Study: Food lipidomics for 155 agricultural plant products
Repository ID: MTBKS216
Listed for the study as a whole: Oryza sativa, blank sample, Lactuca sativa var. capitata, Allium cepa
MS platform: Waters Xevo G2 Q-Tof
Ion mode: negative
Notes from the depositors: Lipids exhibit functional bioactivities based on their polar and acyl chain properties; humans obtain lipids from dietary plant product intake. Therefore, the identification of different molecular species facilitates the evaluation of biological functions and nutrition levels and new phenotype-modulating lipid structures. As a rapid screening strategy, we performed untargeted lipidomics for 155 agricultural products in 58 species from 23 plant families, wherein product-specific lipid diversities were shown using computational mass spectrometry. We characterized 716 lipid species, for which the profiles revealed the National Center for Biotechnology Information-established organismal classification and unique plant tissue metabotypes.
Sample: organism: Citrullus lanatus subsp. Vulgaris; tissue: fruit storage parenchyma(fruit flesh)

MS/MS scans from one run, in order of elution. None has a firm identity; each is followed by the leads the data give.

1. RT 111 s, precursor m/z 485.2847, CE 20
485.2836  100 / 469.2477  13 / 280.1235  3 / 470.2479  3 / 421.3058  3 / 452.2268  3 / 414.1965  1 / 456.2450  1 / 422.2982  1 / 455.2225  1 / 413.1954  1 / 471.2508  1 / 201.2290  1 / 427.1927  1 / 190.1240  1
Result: Ion formula probably C29H42O4P-. This scan alone may not settle the call.

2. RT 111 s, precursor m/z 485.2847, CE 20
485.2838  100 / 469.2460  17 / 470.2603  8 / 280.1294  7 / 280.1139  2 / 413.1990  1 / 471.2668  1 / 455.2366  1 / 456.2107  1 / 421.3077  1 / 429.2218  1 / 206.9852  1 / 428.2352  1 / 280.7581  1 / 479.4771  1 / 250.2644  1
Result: Ion formula probably C29H42O4P-. This scan alone may not settle the call.

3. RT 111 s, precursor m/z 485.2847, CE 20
485.2862  100 "C29H42O4P- (precursor)" / 469.2498  17 "C28H38O4P-" / 470.2647  4 / 421.3209  3 / 455.2183  1 / 280.1140  1 / 470.2345  1 / 393.0786  1 / 280.1294  1 / 440.2252  1 / 442.2224  1 / 453.2227  1 / 422.3095  1 / 364.2339  1 / 456.2550  1 / 281.1190  1 / 413.1892  1 / 373.4473  1
Result: Tentatively CC(C)(C)c1cc2c(c(C(C)(C)C)c1)OP(=O)(O)Oc1c(cc(C(C)(C)C)cc1C(C)(C)C)C2 (C29H43O4P, [M-H]-). This scan alone may not settle the call.
Structure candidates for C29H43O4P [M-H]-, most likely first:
  CC(C)(C)c1cc2c(c(C(C)(C)C)c1)OP(=O)(O)Oc1c(cc(C(C)(C)C)cc1C(C)(C)C)C2, p=58%
  other, p=42%

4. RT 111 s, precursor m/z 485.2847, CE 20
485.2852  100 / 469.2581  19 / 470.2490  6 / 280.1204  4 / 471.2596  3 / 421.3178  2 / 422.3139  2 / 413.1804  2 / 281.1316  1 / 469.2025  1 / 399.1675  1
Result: Ion formula probably C29H42O4P-. This scan alone may not settle the call.

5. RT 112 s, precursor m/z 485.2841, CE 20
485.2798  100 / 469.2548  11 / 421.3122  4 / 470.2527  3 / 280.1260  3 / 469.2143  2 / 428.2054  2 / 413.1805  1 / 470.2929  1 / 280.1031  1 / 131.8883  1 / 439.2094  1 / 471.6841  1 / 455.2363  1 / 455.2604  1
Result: Ion formula probably C29H42O4P-. This scan alone may not settle the call.

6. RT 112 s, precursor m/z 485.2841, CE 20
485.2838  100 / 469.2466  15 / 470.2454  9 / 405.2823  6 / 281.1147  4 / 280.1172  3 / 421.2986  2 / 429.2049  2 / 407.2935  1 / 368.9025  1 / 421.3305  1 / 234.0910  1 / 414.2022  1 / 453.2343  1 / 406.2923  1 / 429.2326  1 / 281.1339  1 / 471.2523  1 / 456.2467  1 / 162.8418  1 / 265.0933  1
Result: Ion formula probably C29H42O4P-. This scan alone may not settle the call.

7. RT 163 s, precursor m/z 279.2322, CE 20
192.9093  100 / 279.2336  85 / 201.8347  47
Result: Ion formula probably C18H31O2-. This scan alone may not settle the call.

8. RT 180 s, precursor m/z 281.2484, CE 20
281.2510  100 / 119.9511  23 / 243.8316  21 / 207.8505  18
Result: Ion formula probably C18H33O2-.
